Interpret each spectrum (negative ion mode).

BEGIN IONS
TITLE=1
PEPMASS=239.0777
221.067 100 C8H13O7- loss of H2O
222.068 16
223.046 9 C7H11O8- loss of CH4
152.969 7
203.060 7
205.037 7
203.053 5
118.963 3
END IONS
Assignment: C8H15O8-; most likely C8H16O8 as [M-H]-. No structure assigned. A better scan would help confirm this. tR 13.7 min.
Chance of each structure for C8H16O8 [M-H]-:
  3,4,5,6,7,8-hexahydroxyoctanoic acid, O=C(O)CC(O)C(O)C(O)C(O)C(O)CO: 0.05
  cyclooctane-1,2,3,4,5,6,7,8-octol, OC1C(O)C(O)C(O)C(O)C(O)C(O)C1O: 0.05
  2,4,5,6,7,8-hexahydroxyoctanoic acid, O=C(O)C(O)CC(O)C(O)C(O)C(O)CO (in silico): 0.03
  none of these: 0.87

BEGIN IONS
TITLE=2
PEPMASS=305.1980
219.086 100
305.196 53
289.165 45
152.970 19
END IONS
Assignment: Best ion formula, uncertain: C15H29O6-. A better scan would help confirm this. tR 14.2 min.

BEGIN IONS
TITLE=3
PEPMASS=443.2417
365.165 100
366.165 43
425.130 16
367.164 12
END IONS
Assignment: Best ion formula, uncertain: C20H40ClO8-. This ion alone may not settle the call. Much of the strong signal is not assigned to this ion. tR 14.3 min.

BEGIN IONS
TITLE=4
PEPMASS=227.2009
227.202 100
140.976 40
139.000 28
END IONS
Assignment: Best ion formula, uncertain: C14H27O2-. A better scan would help confirm this. tR 14.8 min.

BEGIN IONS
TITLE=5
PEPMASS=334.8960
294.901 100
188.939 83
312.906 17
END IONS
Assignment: Likely inorganic or metal-containing ion. tR 14.9 min.

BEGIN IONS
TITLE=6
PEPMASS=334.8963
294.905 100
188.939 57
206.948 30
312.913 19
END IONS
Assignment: Likely inorganic or metal-containing ion. tR 15.0 min.

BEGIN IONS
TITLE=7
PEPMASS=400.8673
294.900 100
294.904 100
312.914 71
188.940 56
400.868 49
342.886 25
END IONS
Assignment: Likely inorganic or metal-containing ion. tR 15.0 min.

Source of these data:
MS platform: Bruker timsTOF
Study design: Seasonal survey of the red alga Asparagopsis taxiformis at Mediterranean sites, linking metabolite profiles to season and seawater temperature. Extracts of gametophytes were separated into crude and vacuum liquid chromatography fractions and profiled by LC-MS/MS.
Run type: blank
Data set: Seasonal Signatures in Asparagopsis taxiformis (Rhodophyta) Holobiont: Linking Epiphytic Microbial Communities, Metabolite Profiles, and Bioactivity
